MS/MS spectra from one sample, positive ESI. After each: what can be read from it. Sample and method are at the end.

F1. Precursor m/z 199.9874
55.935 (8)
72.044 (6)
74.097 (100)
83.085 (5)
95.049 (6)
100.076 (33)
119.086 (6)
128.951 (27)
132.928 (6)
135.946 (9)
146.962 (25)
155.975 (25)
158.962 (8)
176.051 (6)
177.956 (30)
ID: Likely inorganic or metal-containing ion. A better scan would help confirm this. Confidence 0.78. RT 1.3 min.

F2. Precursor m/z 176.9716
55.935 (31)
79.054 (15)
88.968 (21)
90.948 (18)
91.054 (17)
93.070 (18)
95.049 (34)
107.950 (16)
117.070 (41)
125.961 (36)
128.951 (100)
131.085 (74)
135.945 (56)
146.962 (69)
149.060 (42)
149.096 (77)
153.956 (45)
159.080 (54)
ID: Likely inorganic or metal-containing ion. A better scan would help confirm this. Confidence 0.78. RT 1.4 min.

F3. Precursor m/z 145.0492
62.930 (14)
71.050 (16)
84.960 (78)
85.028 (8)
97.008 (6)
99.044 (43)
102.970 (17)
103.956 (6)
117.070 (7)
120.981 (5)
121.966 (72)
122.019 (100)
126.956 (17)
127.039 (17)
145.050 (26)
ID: Tentative composition C6H9O4+. Much of the strong signal is not assigned to this ion. RT 1.4 min.

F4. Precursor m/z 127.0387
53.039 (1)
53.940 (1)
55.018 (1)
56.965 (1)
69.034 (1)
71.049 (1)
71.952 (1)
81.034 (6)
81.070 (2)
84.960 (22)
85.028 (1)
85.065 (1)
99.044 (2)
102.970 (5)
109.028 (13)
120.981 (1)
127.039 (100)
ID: Ion formula C6H7O3+; adduct and structure open. RT 1.4 min.

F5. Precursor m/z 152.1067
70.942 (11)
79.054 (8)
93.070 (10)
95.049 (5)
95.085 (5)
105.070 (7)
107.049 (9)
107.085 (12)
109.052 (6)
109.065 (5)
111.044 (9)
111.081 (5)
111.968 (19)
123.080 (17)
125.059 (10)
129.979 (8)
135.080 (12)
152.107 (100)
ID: Likely formula C9H13NO ([M+H]+, ion C9H14NO+). Confidence 0.71. RT 1.4 min.
Peak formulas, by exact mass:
- 152.107: C9H14NO+ (precursor)
- 135.080: C9H11O+ (loss of NH3)
- 123.080: C8H11O+ (loss of CH3N)
- 111.081: C7H11O+ (loss of C2H3N)
- 109.065: C7H9O+ (loss of C2H5N)
- 109.052: C6H7NO+•
- 107.085: C8H11+ (loss of CH3NO)
- 107.049: C7H7O+ (loss of C2H7N)
- 105.070: C8H9+ (loss of CH5NO)
- 95.085: C7H11+ (loss of C2H3NO)
- 95.049: C6H7O+ (loss of C3H7N)
- 93.070: C7H9+ (loss of C2H5NO)
- 79.054: C6H7+ (loss of C3H7NO)

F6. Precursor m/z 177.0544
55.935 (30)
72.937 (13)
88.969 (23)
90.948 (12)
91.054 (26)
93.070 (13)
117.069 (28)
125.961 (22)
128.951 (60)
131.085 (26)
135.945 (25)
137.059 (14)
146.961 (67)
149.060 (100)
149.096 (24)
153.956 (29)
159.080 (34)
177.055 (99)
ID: Tentative composition C10H9O3+. RT 1.4 min.

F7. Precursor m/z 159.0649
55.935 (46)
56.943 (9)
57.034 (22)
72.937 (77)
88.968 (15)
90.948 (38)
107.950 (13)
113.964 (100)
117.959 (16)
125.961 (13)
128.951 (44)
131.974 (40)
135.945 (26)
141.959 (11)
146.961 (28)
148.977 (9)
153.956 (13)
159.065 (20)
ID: Tentative composition C7H11O4+. This spectrum alone may not be enough to confirm it. Much of the strong signal is not assigned to this ion. RT 1.5 min.

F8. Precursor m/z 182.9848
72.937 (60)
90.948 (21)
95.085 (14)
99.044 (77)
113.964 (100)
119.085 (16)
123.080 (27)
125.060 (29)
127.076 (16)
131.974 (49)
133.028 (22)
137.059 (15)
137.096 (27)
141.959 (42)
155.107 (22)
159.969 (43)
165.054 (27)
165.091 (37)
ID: Likely iron adduct ion: FeC5H7N2O2+. Confidence 0.93. RT 1.6 min.

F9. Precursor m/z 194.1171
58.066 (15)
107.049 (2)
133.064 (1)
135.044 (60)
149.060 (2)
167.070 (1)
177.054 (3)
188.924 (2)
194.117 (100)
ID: [M]+ of C11H16NO2; a weak lead is (4-carboxyphenyl)methyl-trimethylazanium, C[N+](C)(C)Cc1ccc(C(=O)O)cc1 or something close to it. Confidence 0.52. RT 1.6 min.
Peak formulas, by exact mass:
- 194.117: C11H16NO2+ (precursor)
- 135.044: C8H7O2+ (loss of C3H9N)
- 58.066: C3H8N+
Structure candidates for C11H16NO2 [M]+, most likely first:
- (4-carboxyphenyl)methyl-trimethylazanium, C[N+](C)(C)Cc1ccc(C(=O)O)cc1: 0.48
- (3-carboxyphenyl)methyl-trimethylazanium, C[N+](C)(C)Cc1cccc(C(=O)O)c1: 0.06
- something else: 0.46

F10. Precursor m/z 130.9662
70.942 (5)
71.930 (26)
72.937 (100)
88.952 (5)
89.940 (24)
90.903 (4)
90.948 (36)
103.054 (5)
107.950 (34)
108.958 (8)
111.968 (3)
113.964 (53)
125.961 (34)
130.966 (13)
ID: Likely inorganic or metal-containing ion. Confidence 0.80. RT 1.6 min.

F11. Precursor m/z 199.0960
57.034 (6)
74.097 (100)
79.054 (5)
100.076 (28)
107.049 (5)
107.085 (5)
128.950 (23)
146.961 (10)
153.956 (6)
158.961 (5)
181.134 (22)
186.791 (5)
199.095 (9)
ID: Tentative composition C10H15O4+. A better scan would help confirm this. Much of the strong signal is not assigned to this ion. RT 1.6 min.

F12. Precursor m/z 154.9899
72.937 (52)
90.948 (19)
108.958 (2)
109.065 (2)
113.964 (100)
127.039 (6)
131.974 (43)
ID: Likely inorganic or metal-containing ion. Confidence 0.80. RT 1.6 min.

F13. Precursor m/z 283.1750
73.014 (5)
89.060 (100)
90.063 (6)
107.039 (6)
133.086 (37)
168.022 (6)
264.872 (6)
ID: Likely Hexaethylene glycol, OCCOCCOCCOCCOCCOCCO (C12H26O7, [M+H]+). Class: Organooxygen compounds. Confidence 0.81. RT 1.7 min.
Peak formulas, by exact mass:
- 133.086: C6H13O3+ from *CCOCCOCCO
- 89.060: C4H9O2+ from *CCOCCO
Structure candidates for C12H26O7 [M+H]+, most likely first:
- Hexaethylene glycol, OCCOCCOCCOCCOCCOCCO: 0.81
- something else: 0.19

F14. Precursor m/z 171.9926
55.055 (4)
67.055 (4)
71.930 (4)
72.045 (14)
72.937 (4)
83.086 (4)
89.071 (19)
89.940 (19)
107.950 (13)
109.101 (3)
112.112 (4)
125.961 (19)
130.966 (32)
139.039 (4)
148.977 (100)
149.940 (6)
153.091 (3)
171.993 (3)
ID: Likely inorganic or metal-containing ion. Confidence 0.80. RT 1.7 min.

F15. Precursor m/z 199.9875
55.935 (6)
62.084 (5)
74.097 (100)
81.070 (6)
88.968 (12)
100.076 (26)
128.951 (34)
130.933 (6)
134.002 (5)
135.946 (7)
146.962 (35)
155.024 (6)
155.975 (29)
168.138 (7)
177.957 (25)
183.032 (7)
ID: Likely inorganic or metal-containing ion. Confidence 0.80. RT 1.8 min.

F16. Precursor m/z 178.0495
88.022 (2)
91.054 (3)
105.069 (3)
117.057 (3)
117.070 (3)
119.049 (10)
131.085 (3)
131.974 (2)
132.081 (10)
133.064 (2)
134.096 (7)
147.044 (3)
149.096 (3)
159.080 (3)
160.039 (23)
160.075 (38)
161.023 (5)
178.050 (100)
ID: Likely formula C9H7NO3 ([M+H]+, ion C9H8NO3+). RT 1.8 min.

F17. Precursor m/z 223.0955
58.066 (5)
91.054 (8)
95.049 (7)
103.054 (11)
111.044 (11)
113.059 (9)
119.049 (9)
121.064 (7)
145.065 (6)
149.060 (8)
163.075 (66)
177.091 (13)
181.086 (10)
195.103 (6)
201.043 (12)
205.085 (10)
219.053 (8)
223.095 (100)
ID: Likely formula C12H14O4 ([M+H]+, ion C12H15O4+). Confidence 0.80. RT 1.9 min.
Peak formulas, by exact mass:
- 223.095: C12H15O4+ (precursor)
- 205.085: C12H13O3+ (loss of H2O)
- 181.086: C10H13O3+ (loss of C2H2O)
- 177.091: C11H13O2+ (loss of CH2O2)
- 163.075: C10H11O2+ (loss of C2H4O2)
- 149.060: C9H9O2+ (loss of C3H6O2)
- 145.065: C10H9O+ (loss of C2H6O3)
- 121.064: C8H9O+
- 119.049: C8H7O+
- 113.059: C6H9O2+
- 111.044: C6H7O2+
- 103.054: C8H7+
- 95.049: C6H7O+
- 91.054: C7H7+
Structure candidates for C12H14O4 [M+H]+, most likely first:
- coniferyl acetate, COc1cc(C=CCOC(C)=O)ccc1O: 0.06
- 7-acetyloxyocta-3,5-diyn-2-yl acetate, CC(=O)OC(C)C#CC#CC(C)OC(C)=O: 0.06
- CC(=O)OCC=CC#CC=CCOC(C)=O (in silico): 0.05
- dimethyl deca-4,6-diynedioate, COC(=O)CCC#CC#CCCC(=O)OC: 0.04
- methyl 9-acetyloxynona-4,6-diynoate, COC(=O)CCC#CC#CCCOC(C)=O: 0.04
- something else: 0.75

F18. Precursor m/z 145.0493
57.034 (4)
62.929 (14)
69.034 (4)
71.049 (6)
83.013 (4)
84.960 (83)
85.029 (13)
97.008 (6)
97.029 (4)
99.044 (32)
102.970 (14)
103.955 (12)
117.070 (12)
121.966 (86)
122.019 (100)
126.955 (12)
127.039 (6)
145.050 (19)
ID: Tentative composition C6H9O4+. Much of the strong signal is not assigned to this ion. RT 1.9 min.

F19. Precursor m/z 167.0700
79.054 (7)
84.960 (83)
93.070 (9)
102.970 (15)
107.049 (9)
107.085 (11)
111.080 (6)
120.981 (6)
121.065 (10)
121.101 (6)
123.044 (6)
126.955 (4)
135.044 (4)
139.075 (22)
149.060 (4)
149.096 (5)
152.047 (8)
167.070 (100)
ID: Ion formula C9H11O3+; adduct and structure open. RT 1.9 min.

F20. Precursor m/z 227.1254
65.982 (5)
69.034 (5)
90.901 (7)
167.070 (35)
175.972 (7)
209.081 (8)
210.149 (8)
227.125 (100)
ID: Low-mass fragments fit 167.070 C9H11O3+. RT 1.9 min.

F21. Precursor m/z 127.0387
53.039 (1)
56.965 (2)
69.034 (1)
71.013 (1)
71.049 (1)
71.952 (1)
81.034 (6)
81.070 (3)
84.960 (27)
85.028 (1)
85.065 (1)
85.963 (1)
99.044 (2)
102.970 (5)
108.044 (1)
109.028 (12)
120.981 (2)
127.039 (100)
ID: Ion formula C6H7O3+; adduct and structure open. RT 1.9 min.

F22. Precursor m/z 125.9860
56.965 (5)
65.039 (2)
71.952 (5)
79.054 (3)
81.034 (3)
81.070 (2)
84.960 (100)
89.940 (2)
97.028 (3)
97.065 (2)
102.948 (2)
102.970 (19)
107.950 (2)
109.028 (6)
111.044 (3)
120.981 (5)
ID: Likely calcium adduct ion: CaC3H4NO2+. Confidence 0.65. RT 1.9 min.

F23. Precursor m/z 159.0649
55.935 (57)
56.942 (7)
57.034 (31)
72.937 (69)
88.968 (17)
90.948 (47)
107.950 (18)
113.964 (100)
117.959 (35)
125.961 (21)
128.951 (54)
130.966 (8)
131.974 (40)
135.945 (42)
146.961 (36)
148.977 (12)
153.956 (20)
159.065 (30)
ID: Tentative composition C7H11O4+. This spectrum alone may not be enough to confirm it. Much of the strong signal is not assigned to this ion. RT 2.0 min.

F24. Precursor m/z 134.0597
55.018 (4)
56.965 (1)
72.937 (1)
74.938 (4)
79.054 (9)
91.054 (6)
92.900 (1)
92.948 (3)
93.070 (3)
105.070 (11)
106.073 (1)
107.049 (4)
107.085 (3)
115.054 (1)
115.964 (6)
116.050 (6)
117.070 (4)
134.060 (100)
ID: Likely formula C8H7NO ([M+H]+, ion C8H8NO+). RT 2.0 min.

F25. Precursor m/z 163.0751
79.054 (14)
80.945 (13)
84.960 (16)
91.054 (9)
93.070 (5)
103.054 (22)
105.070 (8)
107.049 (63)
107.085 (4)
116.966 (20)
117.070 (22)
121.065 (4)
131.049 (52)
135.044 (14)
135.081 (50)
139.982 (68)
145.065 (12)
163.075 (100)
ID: Ion formula C10H11O2+; adduct and structure open. Confidence 1.00. RT 2.1 min.
Peak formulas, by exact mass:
- 163.075: C10H11O2+ (precursor)
- 145.065: C10H9O+ (loss of H2O)
- 135.081: C9H11O+ (loss of CO)
- 135.044: C8H7O2+ (loss of C2H4)
- 131.049: C9H7O+ (loss of CH4O)
- 121.065: C8H9O+ (loss of C2H2O)
- 117.070: C9H9+ (loss of CH2O2)
- 107.085: C8H11+ (loss of C2O2)
- 107.049: C7H7O+ (loss of C3H4O)
- 105.070: C8H9+ (loss of C2H2O2)
- 103.054: C8H7+ (loss of C2H4O2)
- 93.070: C7H9+ (loss of C3H2O2)
- 91.054: C7H7+ (loss of C3H4O2)
- 79.054: C6H7+ (loss of C4H4O2)
Structure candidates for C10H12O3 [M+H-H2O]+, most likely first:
- Coniferyl alcohol, COc1cc(C=CCO)ccc1O: 0.12
- something else: 0.88

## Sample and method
Mass spectrometer: Q Exactive
Preparation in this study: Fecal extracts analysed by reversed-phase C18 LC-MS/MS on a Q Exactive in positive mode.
Run details: run type: medium control
Dataset: ONR Primary - Rat - fecal
Keywords: ONR, Stool, metabolomics, sleep, GNPS
Accession: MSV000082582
